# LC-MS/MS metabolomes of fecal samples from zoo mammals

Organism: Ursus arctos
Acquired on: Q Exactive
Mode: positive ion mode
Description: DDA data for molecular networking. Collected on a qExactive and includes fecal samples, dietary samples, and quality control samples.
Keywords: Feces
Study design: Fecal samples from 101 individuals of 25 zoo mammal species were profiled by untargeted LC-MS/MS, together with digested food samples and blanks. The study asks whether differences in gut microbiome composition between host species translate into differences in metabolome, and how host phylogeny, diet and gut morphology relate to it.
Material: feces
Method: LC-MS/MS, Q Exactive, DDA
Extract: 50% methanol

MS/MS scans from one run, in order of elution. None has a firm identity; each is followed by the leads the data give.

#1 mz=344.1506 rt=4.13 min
126.0219 10 C2H8NO3S+
135.0803 25 C9H11O+
137.0960 8 C9H13O+
159.1166 4
163.0752 21 C10H11O2+
173.1324 3
177.1272 100 C12H17O+
191.1428 35 C13H19O+
193.1586 3
201.1271 2
219.1377 12 C14H19O2+
288.0896 6 C12H18NO5S+ loss of C4H8
344.1507 8 C16H26NO5S+ (precursor)
Interpretation: Best ion formula, uncertain: C16H26NO5S+. This scan alone may not settle the call. Estimated probability 0.77.

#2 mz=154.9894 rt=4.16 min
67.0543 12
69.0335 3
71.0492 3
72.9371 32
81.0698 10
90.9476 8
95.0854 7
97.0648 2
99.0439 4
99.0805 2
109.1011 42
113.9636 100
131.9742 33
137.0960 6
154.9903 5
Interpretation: Reads as iron adduct ion (FeC4H7N2O+). Estimated probability 0.96.

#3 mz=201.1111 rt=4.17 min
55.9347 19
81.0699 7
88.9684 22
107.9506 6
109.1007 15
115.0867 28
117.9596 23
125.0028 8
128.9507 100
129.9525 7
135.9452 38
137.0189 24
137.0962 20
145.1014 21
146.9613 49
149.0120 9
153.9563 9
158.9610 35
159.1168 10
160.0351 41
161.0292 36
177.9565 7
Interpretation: Best ion formula, uncertain: C10H17O4+. This scan alone may not settle the call. Some main peaks are unassigned, so the spectrum may be mixed.

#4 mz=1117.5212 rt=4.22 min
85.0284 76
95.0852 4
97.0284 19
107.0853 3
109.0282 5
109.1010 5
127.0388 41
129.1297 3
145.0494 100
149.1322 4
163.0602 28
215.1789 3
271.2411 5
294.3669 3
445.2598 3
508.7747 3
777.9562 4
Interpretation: Low-mass fragments fit 163.0602 C6H11O5+, 145.0494 C6H9O4+, 127.0388 C6H7O3+, 109.1010 C8H13+, 109.0282 C6H5O2+, 97.0284 C5H5O2+, 85.0284 C4H5O2+. Possible markers: 163.0602 (hexose oxonium). No confident formula. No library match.

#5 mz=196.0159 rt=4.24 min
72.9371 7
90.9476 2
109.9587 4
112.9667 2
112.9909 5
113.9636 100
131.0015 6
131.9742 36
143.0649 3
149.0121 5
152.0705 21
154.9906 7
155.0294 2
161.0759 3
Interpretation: Reads as iron adduct ion (FeC6H10N3O+). Estimated probability 0.86.

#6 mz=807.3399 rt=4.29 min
136.0757 12 C8H10NO+
138.0913 16 C8H12NO+
166.0862 61 C9H12NO2+
190.0498 12 C10H8NO3+
204.0654 84 C11H10NO3+
285.1232 18 C16H17N2O3+
297.1230 12 C17H17N2O3+
311.1031 12 C17H15N2O4+
325.1176 43 C18H17N2O4+
327.1335 15 C18H19N2O4+
337.1178 100 C19H17N2O4+
339.1336 10 C19H19N2O4+
357.1438 13 C19H21N2O5+
369.1441 12 C20H21N2O5+
430.1751 15 C25H24N3O4+
448.1860 31 C25H26N3O5+
449.1940 40
450.2018 27 C25H28N3O5+
460.1860 30 C26H26N3O5+
476.1794 12 C23H28N2O9+•
490.1967 37 C27H28N3O6+
492.2129 11 C27H30N3O6+
Interpretation: [M+H]+ of C41H50N4O13; a weak lead is C=CC1=C(C)C(Cc2[nH]c(C3c4[nH]c(Cc5[nH]c(C=O)c(C)c5CCOC5OC(CO)C(O)C(O)C5O)c(C)c4C(=O)C3C(=O)OC)c(CCC(=O)O)c2C)NC1=O or something close to it. Estimated probability 0.55.
Chance of each structure for C41H50N4O13 [M+H]+: C=CC1=C(C)C(Cc2[nH]c(C3c4[nH]c(Cc5[nH]c(C=O)c(C)c5CCOC5OC(CO)C(O)C(O)C5O)c(C)c4C(=O)C3C(=O)OC)c(CCC(=O)O)c2C)NC1=O 0.55; none of these 0.45

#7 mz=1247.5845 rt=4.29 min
95.0857 4 C7H11+
97.0283 12 C5H5O2+
99.0439 4 C5H7O2+
107.0855 3
109.1011 4
111.0440 27 C6H7O2+
127.0388 28 C6H7O3+
129.0545 100 C6H9O3+
145.0494 45 C6H9O4+
147.0650 45 C6H11O4+
153.0545 6 C8H9O3+
163.0600 13 C6H11O5+
237.0753 4
239.0915 11 C12H15O5+
255.0859 12 C12H15O6+
257.1017 6 C12H17O6+
271.2413 3
273.0962 6 C12H17O7+
275.1123 7 C12H19O7+
293.1220 7 C12H21O8+
309.1175 7 C12H21O9+
447.3450 5 C28H47O4+
Interpretation: [M+H]+ of C56H94O30; a weak lead is C=CC(C)(CCC=C(C)CCC=C(C)CCC=C(C)COC1OC(COC2OC(C)C(O)C(O)C2O)C(OC2OC(C)C(OC3OC(CO)C(O)C(O)C3O)C(O)C2O)C(O)C1O)OC1OC(CO)C(O)C(O)C1OC1OC(CO)C(O)C(O)C1O or something close to it. Likely class: Prenol lipids. Estimated probability 0.50.

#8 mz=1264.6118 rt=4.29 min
95.0853 8 C7H11+
97.0283 18 C5H5O2+
107.0852 7 C8H11+
109.1011 10 C8H13+
111.0440 30 C6H7O2+
121.1012 8 C9H13+
127.0388 36 C6H7O3+
129.0544 100 C6H9O3+
145.0493 77 C6H9O4+
147.0650 44 C6H11O4+
149.1326 8 C11H17+
163.0599 25 C6H11O5+
163.1480 7 C12H19+
239.0908 16 C12H15O5+
255.0862 13 C12H15O6+
257.1018 9 C12H17O6+
271.2413 10 C20H31+
273.0964 8 C12H17O7+
275.1121 9 C12H19O7+
293.1226 9 C12H21O8+
309.1171 8 C12H21O9+
447.3468 8 C28H47O4+
Interpretation: [M+NH4]+ of C56H94O30; a weak lead is C=CC(C)(CCC=C(C)CCC=C(C)CCC=C(C)COC1OC(COC2OC(C)C(O)C(O)C2O)C(OC2OC(C)C(OC3OC(CO)C(O)C(O)C3O)C(O)C2O)C(O)C1O)OC1OC(CO)C(O)C(O)C1OC1OC(CO)C(O)C(O)C1O or something close to it. Likely class: Prenol lipids. Estimated probability 0.52.
Chance of each structure for C56H94O30 [M+NH4]+: C=CC(C)(CCC=C(C)CCC=C(C)CCC=C(C)COC1OC(COC2OC(C)C(O)C(O)C2O)C(OC2OC(C)C(OC3OC(CO)C(O)C(O)C3O)C(O)C2O)C(O)C1O)OC1OC(CO)C(O)C(O)C1OC1OC(CO)C(O)C(O)C1O 0.18; C=CC(C)(CCC=C(C)CCC=C(C)CCC=C(C)COC1OC(COC2OC(C)C(O)C(O)C2O)C(O)C(OC2OC(C)C(O)C(O)C2O)C1OC1OC(CO)C(O)C(O)C1O)OC1OC(CO)C(O)C(O)C1OC1OC(CO)C(O)C(O)C1O 0.14; C=CC(C)(CCC=C(C)CCC=C(C)CCC=C(C)COC1OC(COC2OC(C)C(O)C(O)C2O)C(OC2OC(C)C(O)C(O)C2O)C(O)C1O)OC1OC(CO)C(OC2OC(CO)C(O)C(O)C2O)C(O)C1OC1OC(CO)C(O)C(O)C1O 0.11; none of these 0.57
